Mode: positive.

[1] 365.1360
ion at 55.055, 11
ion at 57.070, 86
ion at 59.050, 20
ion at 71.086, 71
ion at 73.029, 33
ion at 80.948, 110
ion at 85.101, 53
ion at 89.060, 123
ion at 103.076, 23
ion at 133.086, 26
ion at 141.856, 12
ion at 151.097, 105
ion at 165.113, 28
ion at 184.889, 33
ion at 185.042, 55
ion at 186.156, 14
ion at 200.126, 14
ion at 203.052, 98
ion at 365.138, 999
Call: Tentatively Di(propylene glycol) dibenzoate, CC(COCC(C)OC(=O)c1ccccc1)OC(=O)c1ccccc1 or a related isomer (C20H22O5, [M+Na]+). Another ion of the same compound would help confirm this. Confidence 0.69. It comes off at 5.5 min.
Peak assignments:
  55.055 C4H7+
  57.070 C4H9+
  59.050 C3H7O+
  71.086 C5H11+
  73.029 C3H5O2+
  85.101 C6H13+
  103.076 C5H11O2+
  151.097 C6H15O4+
  185.042 C6H10NaO5+
  365.138 precursor

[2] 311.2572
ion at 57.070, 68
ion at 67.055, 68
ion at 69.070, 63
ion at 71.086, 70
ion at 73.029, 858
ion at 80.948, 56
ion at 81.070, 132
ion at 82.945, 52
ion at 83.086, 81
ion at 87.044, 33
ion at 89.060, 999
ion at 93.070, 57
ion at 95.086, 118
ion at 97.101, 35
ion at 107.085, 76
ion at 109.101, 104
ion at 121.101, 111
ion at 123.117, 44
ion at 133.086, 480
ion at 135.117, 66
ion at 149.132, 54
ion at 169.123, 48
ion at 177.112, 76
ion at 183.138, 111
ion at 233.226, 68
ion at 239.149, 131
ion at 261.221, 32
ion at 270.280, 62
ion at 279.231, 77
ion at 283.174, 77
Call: Tentatively the lipid FA 18:2;O methyl ester (C19H34O3, [M+H]+). Confidence 0.51. It comes off at 5.5 min.
Peak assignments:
  57.070 C4H9+
  67.055 C5H7+
  69.070 C5H9+
  71.086 C5H11+
  73.029 C3H5O2+
  81.070 C6H9+
  83.086 C6H11+
  93.070 C7H9+
  95.086 C7H11+
  107.085 C8H11+
  109.101 C8H13+
  121.101 C9H13+
  123.117 C9H15+
  135.117 C10H15+
  149.132 C11H17+
  169.123 C10H17O2+
  183.138 C11H19O2+
  233.226 C17H29+ (loss of C2H6O3)
  279.231 C18H31O2+ (loss of CH4O)

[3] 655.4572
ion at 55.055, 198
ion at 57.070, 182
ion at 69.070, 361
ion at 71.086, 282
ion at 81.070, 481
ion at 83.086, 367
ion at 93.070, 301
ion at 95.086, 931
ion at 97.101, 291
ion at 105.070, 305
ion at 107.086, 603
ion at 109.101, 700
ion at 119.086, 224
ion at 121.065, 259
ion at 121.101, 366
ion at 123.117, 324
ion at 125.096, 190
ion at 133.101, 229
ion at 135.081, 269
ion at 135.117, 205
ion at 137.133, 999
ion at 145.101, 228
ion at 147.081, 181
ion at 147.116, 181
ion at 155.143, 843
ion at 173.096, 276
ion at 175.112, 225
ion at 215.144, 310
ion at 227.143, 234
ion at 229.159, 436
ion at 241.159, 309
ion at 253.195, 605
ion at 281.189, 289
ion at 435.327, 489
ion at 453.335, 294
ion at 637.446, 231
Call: Ion formula probably C40H63O7+. Confidence 0.79. It comes off at 5.5 min.
Peak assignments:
  55.055 C4H7+
  57.070 C4H9+
  69.070 C5H9+
  71.086 C5H11+
  81.070 C6H9+
  83.086 C6H11+
  93.070 C7H9+
  95.086 C7H11+
  97.101 C7H13+
  105.070 C8H9+
  107.086 C8H11+
  109.101 C8H13+
  119.086 C9H11+
  121.065 C8H9O+
  121.101 C9H13+
  123.117 C9H15+
  125.096 C8H13O+
  133.101 C10H13+
  135.081 C9H11O+
  135.117 C10H15+
  137.133 C10H17+
  145.101 C11H13+
  147.081 C10H11O+
  147.116 C11H15+
  155.143 C10H19O+
  173.096 C12H13O+
  175.112 C12H15O+
  215.144 C15H19O+
  227.143 C16H19O+
  229.159 C16H21O+
  241.159 C17H21O+
  253.195 C19H25+
  281.189 C20H25O+
  435.327 C30H43O2+
  453.335 C30H45O3+
  637.446 C40H61O6+ (loss of H2O)

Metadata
Source given for the study: environmental samples
Mass spectrometer: Q Exactive
Preparation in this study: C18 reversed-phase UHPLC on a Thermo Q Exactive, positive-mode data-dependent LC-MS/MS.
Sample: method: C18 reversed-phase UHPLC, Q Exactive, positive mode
Data set: EMP 500 Metabolomics
Tags: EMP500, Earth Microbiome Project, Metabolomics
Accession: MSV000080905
